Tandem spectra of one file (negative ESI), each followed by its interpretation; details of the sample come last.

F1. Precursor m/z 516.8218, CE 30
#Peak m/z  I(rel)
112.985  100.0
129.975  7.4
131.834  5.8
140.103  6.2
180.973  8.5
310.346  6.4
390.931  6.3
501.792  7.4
Reads as inorganic or metal-containing ion. Confidence 0.80. Eluted at 42.0 min.

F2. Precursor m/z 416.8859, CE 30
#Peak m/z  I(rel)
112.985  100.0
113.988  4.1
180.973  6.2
Reads as inorganic or metal-containing ion. Confidence 0.80. Eluted at 42.0 min.

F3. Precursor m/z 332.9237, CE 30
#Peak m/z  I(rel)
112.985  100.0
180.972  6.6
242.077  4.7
Reads as inorganic or metal-containing ion. Confidence 0.65. Eluted at 42.2 min.

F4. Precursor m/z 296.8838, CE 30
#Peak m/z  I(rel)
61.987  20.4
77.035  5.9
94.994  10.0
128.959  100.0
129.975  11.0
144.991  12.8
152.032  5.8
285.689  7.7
Reads as inorganic or metal-containing ion. Confidence 0.80. Eluted at 42.2 min.

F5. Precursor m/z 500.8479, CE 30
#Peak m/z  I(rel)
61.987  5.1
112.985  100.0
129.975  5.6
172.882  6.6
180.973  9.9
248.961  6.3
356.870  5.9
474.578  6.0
Reads as inorganic or metal-containing ion. Confidence 0.80. Eluted at 42.2 min.

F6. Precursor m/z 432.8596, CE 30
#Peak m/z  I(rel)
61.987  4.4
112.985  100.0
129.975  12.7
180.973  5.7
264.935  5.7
Reads as inorganic or metal-containing ion. Confidence 0.80. Eluted at 42.3 min.

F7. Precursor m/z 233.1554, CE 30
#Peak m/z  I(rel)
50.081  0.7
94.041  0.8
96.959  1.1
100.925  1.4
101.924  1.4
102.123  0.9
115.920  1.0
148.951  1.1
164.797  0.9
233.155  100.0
Reads as inorganic or metal-containing ion. This scan alone may not settle the call. Confidence 0.78. Eluted at 42.3 min.

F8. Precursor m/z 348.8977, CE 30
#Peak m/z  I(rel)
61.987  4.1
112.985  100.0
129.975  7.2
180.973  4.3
Reads as inorganic or metal-containing ion. Confidence 0.80. Eluted at 42.4 min.

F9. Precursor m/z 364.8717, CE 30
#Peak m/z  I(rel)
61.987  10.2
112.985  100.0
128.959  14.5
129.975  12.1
Reads as inorganic or metal-containing ion. Confidence 0.80. Eluted at 42.4 min.

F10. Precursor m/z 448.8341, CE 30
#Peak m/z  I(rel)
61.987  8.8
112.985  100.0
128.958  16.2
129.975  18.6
Reads as inorganic or metal-containing ion. Confidence 0.80. Eluted at 42.4 min.

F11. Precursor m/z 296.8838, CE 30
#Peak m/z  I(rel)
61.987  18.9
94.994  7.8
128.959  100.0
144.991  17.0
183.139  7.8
Reads as inorganic or metal-containing ion. Confidence 0.80. Eluted at 42.4 min.

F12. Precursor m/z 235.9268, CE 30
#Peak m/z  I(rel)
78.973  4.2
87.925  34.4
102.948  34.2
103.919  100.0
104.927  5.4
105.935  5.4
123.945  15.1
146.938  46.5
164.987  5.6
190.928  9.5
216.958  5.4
Reads as inorganic or metal-containing ion. Confidence 0.80. Eluted at 42.5 min.

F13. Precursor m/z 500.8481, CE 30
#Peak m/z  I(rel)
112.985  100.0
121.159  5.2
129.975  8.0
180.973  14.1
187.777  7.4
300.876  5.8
Reads as inorganic or metal-containing ion. Confidence 0.80. Eluted at 42.5 min.

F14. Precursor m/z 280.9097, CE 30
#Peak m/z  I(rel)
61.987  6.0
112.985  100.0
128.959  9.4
Reads as inorganic or metal-containing ion. Confidence 0.80. Eluted at 42.5 min.

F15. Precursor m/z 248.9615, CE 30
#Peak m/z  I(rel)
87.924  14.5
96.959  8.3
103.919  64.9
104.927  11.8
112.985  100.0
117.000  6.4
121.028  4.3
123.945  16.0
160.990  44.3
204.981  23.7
Reads as inorganic or metal-containing ion. Confidence 0.80. Eluted at 42.5 min.

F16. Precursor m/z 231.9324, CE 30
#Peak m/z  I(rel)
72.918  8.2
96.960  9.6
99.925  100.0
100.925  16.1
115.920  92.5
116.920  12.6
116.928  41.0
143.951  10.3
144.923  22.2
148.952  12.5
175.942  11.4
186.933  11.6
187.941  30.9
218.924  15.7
Reads as inorganic or metal-containing ion. Confidence 0.80. Eluted at 42.5 min.

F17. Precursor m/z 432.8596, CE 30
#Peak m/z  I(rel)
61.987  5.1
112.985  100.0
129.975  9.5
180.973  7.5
Reads as inorganic or metal-containing ion. Confidence 0.80. Eluted at 42.5 min.

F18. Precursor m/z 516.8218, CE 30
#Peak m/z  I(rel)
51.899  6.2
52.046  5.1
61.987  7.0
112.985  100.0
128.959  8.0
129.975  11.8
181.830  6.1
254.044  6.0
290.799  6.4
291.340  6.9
Reads as inorganic or metal-containing ion. Confidence 0.80. Eluted at 42.6 min.

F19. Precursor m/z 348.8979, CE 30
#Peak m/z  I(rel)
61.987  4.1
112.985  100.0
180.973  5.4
Reads as inorganic or metal-containing ion. Confidence 0.80. Eluted at 42.7 min.

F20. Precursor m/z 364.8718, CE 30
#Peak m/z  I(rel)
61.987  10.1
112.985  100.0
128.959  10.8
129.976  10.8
Reads as inorganic or metal-containing ion. Confidence 0.80. Eluted at 42.7 min.

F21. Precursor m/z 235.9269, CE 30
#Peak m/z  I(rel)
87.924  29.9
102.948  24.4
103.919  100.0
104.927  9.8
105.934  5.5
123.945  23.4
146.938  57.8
Reads as inorganic or metal-containing ion. Confidence 0.80. Eluted at 42.7 min.

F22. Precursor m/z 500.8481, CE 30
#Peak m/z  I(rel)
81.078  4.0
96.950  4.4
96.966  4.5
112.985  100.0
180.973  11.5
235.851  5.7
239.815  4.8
Reads as inorganic or metal-containing ion. This scan alone may not settle the call. Confidence 0.78. Eluted at 42.7 min.

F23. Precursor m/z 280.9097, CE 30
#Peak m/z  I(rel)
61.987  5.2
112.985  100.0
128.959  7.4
Reads as inorganic or metal-containing ion. Confidence 0.80. Eluted at 42.8 min.

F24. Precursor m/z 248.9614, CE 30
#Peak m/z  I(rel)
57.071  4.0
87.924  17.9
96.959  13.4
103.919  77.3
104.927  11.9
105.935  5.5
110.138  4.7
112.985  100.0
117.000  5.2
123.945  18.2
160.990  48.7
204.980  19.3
Reads as inorganic or metal-containing ion. Confidence 0.80. Eluted at 42.8 min.

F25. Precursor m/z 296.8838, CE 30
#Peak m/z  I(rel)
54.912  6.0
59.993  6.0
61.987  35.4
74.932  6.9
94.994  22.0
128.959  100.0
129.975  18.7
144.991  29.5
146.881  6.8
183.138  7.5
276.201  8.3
Reads as inorganic or metal-containing ion. Confidence 0.80. Eluted at 43.0 min.

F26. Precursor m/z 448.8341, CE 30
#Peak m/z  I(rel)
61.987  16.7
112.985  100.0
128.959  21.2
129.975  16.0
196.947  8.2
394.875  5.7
Reads as inorganic or metal-containing ion. Confidence 0.80. Eluted at 43.0 min.

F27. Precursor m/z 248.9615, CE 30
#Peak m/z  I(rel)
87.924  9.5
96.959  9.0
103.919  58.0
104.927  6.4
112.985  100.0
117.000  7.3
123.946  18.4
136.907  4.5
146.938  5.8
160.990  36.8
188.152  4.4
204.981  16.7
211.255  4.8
Reads as inorganic or metal-containing ion. Confidence 0.80. Eluted at 43.0 min.

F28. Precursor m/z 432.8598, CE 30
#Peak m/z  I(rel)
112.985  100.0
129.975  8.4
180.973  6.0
Reads as inorganic or metal-containing ion. Confidence 0.80. Eluted at 43.1 min.

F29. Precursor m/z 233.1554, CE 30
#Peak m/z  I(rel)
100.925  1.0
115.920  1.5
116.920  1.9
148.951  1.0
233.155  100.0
Reads as inorganic or metal-containing ion. This scan alone may not settle the call. Confidence 0.67. Eluted at 43.1 min.

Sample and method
Study organism: Reticulitermes speratus
Mass spectrometer: Q Exactive
Run details: organism: Reticulitermes speratus; isolate: QF_MT548; tissue: Queen food
Repository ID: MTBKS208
